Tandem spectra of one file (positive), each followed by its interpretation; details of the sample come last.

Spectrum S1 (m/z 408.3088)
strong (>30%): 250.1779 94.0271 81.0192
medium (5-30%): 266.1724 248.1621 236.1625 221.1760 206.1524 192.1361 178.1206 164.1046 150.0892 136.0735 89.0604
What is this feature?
Formula candidates: C22H43NNaO4+ (97% of fragment height). By mass alone: 89.0604 C4H9O2+. Retention 431 s.

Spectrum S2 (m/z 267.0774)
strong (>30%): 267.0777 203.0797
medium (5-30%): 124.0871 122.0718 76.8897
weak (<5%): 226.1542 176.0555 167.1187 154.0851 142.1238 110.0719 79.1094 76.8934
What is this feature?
By mass alone: 124.0871 C6H10N3+, 122.0718 C6H8N3+. Retention 436 s.

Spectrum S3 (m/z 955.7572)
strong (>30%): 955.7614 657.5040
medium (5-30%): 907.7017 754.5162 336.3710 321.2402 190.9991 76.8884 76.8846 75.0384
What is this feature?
Ion formula probably C57H104NaO9+. Retention 438 s.

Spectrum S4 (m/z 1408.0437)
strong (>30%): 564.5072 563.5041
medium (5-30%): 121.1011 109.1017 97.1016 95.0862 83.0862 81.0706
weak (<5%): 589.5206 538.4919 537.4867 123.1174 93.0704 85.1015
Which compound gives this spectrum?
Ion formula probably C76H149N2O16P2+. This ion alone may not settle the call. Much of the strong signal is not assigned to this ion. Retention 469 s.

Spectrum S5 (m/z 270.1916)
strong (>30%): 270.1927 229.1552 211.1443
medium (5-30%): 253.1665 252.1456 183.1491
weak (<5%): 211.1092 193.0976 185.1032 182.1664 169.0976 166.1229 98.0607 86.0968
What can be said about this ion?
Ion formula probably C12H24N5O2+. Confidence 0.61. Retention 471 s.
Peak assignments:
- m/z 86.0968 C5H12N+ (loss of C7H12N4O2)
- m/z 98.0607 C5H8NO+ (loss of C7H16N4O)
- m/z 183.1491 C10H19N2O+ (loss of C2H5N3O)
- m/z 211.1443 C11H19N2O2+ (loss of CH5N3)
- m/z 253.1665 C12H21N4O2+ (loss of NH3)
- m/z 270.1927 precursor
Chance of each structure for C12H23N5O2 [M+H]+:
- cyclo(L-Leu-Arg), CC(C)CC1NC(=O)C(CCCNC(=N)N)NC1=O, p=0.27
- CCC(C)C1NC(=O)C(CCCNC(=N)N)NC1=O (in silico), p=0.03
- other, p=0.70

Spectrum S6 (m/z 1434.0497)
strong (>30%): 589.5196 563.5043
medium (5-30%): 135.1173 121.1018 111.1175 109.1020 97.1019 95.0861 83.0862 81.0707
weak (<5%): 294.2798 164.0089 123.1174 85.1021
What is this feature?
The ion is C76H152N2NaO16P2+. This ion alone may not settle the call. Much of the strong signal is not assigned to this ion. Retention 472 s.

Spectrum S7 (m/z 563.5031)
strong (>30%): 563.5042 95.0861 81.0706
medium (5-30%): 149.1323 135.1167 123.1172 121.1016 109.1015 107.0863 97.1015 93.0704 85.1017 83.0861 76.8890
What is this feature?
C36H67O4+; most likely C36H68O5 as [M+H-H2O]+. No structure assigned. Confidence 0.90. Retention 473 s.
Peak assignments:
- m/z 81.0706 C6H9+
- m/z 83.0861 C6H11+
- m/z 85.1017 C6H13+
- m/z 93.0704 C7H9+
- m/z 95.0861 C7H11+
- m/z 97.1015 C7H13+
- m/z 107.0863 C8H11+
- m/z 109.1015 C8H13+
- m/z 121.1016 C9H13+
- m/z 123.1172 C9H15+
- m/z 135.1167 C10H15+
- m/z 149.1323 C11H17+
- m/z 563.5042 precursor

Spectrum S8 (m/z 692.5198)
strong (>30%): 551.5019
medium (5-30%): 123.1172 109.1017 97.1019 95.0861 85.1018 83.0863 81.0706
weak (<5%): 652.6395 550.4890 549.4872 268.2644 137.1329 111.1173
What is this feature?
The ion is C37H75NO8P+. Retention 475 s.

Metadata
Species: Alteromonas
Instrument: Q Exactive
Sample: medium: iron-free medium; genotype: wild type; extract: PPL SPE, not acidified
Study: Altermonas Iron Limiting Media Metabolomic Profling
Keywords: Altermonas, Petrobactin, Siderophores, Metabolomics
